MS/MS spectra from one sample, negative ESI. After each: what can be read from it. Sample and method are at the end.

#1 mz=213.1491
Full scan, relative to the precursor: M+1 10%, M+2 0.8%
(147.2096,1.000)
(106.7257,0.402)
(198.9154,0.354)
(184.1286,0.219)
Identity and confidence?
Best ion formula, uncertain: C12H21O3-. A better scan would help confirm this. Some main peaks are unassigned, so the spectrum may be mixed. Retention time: 0.5 min. Collision energy 20.

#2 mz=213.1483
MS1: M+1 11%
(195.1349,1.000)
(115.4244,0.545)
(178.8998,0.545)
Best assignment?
Ion formula C12H21O3-; adduct and structure open. A better scan would help confirm this. Some main peaks are unassigned, so the spectrum may be mixed. Retention time: 0.5 min. Collision energy 20.

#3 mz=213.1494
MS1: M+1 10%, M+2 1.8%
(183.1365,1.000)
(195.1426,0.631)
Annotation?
Best ion formula, uncertain: C12H21O3-. A better scan would help confirm this. Retention time: 0.5 min. Collision energy 20.

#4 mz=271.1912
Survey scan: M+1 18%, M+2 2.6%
(199.1706,1.000) [C12H23O2-]
(200.1747,0.102)
Annotation?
C15H27O4-; most likely C15H28O4 as [M-H]-. No structure assigned. Estimated probability 0.96. Retention time: 1.8 min. Collision energy 20.
Candidates for C15H28O4 [M-H]-, with the chance of each: 0.24 3-dodecanoyloxypropanoic acid, CCCCCCCCCCCC(=O)OCCC(=O)O; 0.04 2-dodecanoyloxypropanoic acid, CCCCCCCCCCCC(=O)OC(C)C(=O)O; 0.72 none of these

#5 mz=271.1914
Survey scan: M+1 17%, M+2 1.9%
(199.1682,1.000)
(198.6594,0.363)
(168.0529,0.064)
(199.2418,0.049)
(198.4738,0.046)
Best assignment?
Ion formula C15H27O4-; adduct and structure open. A better scan would help confirm this. Some main peaks are unassigned, so the spectrum may be mixed. Retention time: 1.8 min. Collision energy 20.

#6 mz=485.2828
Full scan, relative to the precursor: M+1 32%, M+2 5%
(485.2818,1.000) [precursor]
(469.2487,0.139) [C28H38O4P-]
(470.2581,0.056) [C28H39O4P-•]
(422.3200,0.030)
(421.3143,0.028)
(471.2555,0.025)
(280.1273,0.022)
(413.1877,0.013) [C24H30O4P-]
(280.1136,0.011)
(429.2152,0.010)
(421.4399,0.006)
(405.2756,0.005)
(456.2468,0.005)
What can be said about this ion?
[M-H]- of C29H43O4P; best candidate, uncertain: CC(C)(C)c1cc2c(c(C(C)(C)C)c1)OP(=O)(O)Oc1c(cc(C(C)(C)C)cc1C(C)(C)C)C2. A better scan would help confirm this. Estimated probability 0.58. Retention time: 1.8 min. Collision energy 20.
Candidates for C29H43O4P [M-H]-, with the chance of each: 0.58 CC(C)(C)c1cc2c(c(C(C)(C)C)c1)OP(=O)(O)Oc1c(cc(C(C)(C)C)cc1C(C)(C)C)C2; 0.42 none of these

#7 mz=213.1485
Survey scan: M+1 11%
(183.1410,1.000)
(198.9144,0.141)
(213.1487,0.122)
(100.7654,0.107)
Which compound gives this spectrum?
Ion formula C12H21O3-; adduct and structure open. A better scan would help confirm this. Retention time: 0.5 min. Collision energy 20.

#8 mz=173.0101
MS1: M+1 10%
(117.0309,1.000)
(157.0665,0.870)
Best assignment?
Best ion formula, uncertain: C6H5O6-. A better scan would help confirm this. Some main peaks are unassigned, so the spectrum may be mixed. Retention time: 0.3 min. Collision energy 20.

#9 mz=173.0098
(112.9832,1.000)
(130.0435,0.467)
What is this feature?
Best ion formula, uncertain: C6H5O6-. A better scan would help confirm this. Some main peaks are unassigned, so the spectrum may be mixed. Retention time: 0.3 min. Collision energy 20.

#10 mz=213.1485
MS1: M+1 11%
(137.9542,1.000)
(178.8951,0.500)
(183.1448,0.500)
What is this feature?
Best ion formula, uncertain: C12H21O3-. A better scan would help confirm this. Some main peaks are unassigned, so the spectrum may be mixed. Retention time: 0.5 min. Collision energy 20.

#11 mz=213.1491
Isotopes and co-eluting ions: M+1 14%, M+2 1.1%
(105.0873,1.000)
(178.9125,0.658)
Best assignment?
Ion formula C12H21O3-; adduct and structure open. A better scan would help confirm this. Some main peaks are unassigned, so the spectrum may be mixed. Retention time: 0.4 min. Collision energy 20.

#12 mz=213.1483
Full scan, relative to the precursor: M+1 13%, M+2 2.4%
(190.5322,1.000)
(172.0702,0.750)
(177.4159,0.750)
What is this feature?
Best ion formula, uncertain: C12H21O3-. A better scan would help confirm this. Some main peaks are unassigned, so the spectrum may be mixed. Retention time: 0.4 min. Collision energy 20.

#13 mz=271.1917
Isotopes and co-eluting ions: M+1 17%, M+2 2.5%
(199.1712,1.000) [C12H23O2-]
(178.9053,0.238)
Identity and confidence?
C15H27O4-; most likely C15H28O4 as [M-H]-. No structure assigned. Estimated probability 0.83. Retention time: 1.7 min. Collision energy 20.

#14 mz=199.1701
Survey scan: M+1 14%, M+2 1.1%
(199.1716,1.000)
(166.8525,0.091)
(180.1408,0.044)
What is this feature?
Best ion formula, uncertain: C12H23O2-. A better scan would help confirm this. Retention time: 1.7 min. Collision energy 20.

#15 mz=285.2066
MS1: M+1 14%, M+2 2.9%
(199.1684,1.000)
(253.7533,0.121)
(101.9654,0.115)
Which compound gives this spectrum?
Ion formula C16H29O4-; adduct and structure open. A better scan would help confirm this. Retention time: 2.0 min. Collision energy 20.

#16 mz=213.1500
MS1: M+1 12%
(183.1399,1.000) [C11H19O2-]
(168.1472,0.790)
Annotation?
Ion formula C12H21O3-; adduct and structure open. A better scan would help confirm this. Estimated probability 0.96. Retention time: 0.5 min. Collision energy 20.

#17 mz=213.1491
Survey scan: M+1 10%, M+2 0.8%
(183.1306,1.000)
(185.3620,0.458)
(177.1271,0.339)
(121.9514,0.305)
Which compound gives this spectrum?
Best ion formula, uncertain: C12H21O3-. Some main peaks are unassigned, so the spectrum may be mixed. Retention time: 0.5 min. Collision energy 20.

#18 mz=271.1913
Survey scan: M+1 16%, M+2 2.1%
(199.1690,1.000) [C12H23O2-]
(160.0598,0.050)
(213.3060,0.049)
(200.1728,0.046)
Identity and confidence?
C15H27O4-; most likely C15H28O4 as [M-H]-. No structure assigned. Estimated probability 0.85. Retention time: 1.8 min. Collision energy 20.

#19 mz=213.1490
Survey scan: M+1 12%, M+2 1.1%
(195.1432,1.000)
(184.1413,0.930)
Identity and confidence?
Ion formula C12H21O3-; adduct and structure open. A better scan would help confirm this. Some main peaks are unassigned, so the spectrum may be mixed. Retention time: 0.4 min. Collision energy 20.

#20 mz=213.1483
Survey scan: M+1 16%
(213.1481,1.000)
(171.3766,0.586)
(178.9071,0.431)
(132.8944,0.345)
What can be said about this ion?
Ion formula C12H21O3-; adduct and structure open. A better scan would help confirm this. Some main peaks are unassigned, so the spectrum may be mixed. Retention time: 0.4 min. Collision energy 20.

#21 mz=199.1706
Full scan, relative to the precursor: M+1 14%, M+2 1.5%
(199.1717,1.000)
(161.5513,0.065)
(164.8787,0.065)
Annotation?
Ion formula C12H23O2-; adduct and structure open. Possibly formed in the source. Retention time: 1.8 min. Collision energy 20.

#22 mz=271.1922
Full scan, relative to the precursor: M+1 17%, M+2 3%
(199.1697,1.000) [C12H23O2-]
(200.1673,0.170)
Best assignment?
C15H27O4-; most likely C15H28O4 as [M-H]-. No structure assigned. Estimated probability 0.86. Retention time: 1.8 min. Collision energy 20.

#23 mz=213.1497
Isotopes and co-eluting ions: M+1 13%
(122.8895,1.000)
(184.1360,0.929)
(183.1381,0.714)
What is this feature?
Best ion formula, uncertain: C12H21O3-. Some main peaks are unassigned, so the spectrum may be mixed. Retention time: 0.5 min. Collision energy 20.

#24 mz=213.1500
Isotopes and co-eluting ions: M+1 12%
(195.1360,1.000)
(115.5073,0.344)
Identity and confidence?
Ion formula C12H21O3-; adduct and structure open. A better scan would help confirm this. Retention time: 0.5 min. Collision energy 20.

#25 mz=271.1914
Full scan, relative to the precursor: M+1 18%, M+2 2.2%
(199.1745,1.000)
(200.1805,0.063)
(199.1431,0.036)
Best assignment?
Ion formula C15H27O4-; adduct and structure open. A better scan would help confirm this. Some main peaks are unassigned, so the spectrum may be mixed. Retention time: 1.7 min. Collision energy 20.

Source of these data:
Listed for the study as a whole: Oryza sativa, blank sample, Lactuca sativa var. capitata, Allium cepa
Mass spectrometer: Waters Xevo G2 Q-Tof
Run details: tissue: leaf, stem; organism: Lactuca sativa var. capitata; cultivar: Furifurikka
Title: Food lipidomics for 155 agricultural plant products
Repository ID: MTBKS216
